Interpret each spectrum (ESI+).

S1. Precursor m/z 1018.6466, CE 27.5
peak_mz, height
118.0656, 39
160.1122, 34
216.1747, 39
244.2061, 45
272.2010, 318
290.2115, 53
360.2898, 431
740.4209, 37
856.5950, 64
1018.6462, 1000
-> Neutral losses: C6H10O5 to 856.5950. Fragments with one fitting formula: 160.1122 C11H14N+, 118.0656 C8H8N+.

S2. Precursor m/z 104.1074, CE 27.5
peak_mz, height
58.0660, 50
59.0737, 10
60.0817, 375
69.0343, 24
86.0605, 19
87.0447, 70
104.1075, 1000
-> Neutral losses: C2H6O to 58.0660.

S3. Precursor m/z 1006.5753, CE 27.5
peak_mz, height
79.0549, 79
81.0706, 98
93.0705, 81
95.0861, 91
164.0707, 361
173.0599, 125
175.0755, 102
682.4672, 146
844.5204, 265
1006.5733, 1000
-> Fragments with one fitting formula: 95.0861 C7H11+, 93.0705 C7H9+, 81.0706 C6H9+, 79.0549 C6H7+.

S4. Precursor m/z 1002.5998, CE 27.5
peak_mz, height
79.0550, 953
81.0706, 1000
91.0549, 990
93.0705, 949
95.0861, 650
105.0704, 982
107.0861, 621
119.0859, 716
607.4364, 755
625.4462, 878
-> Ion formula probably C51H88NO18+.
Peak formulas, by exact mass: 625.4462: C39H61O6+; 119.0859: C9H11+; 107.0861: C8H11+; 105.0704: C8H9+; 95.0861: C7H11+; 93.0705: C7H9+; 91.0549: C7H7+; 81.0706: C6H9+; 79.0550: C6H7+

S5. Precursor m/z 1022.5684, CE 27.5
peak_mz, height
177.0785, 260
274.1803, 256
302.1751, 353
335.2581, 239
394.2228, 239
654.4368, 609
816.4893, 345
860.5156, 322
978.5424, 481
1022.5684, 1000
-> Ion formula probably C53H84NO18+.
Peak formulas, by exact mass: 1022.5684: precursor; 978.5424: C51H80NO17+ loss of C2H4O; 860.5156: C47H74NO13+; 816.4893: C45H70NO12+; 654.4368: C39H60NO7+; 394.2228: C21H32NO6+; 335.2581: C21H35O3+; 302.1751: C18H24NO3+; 274.1803: C17H24NO2+; 177.0785: C10H11NO2+•

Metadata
Species named by the depositors: Erythrina variegata
MS platform: Q Exactive
Dataset: Reference metabolome of Erythrina variegata, several tissues, redundant spectra removed
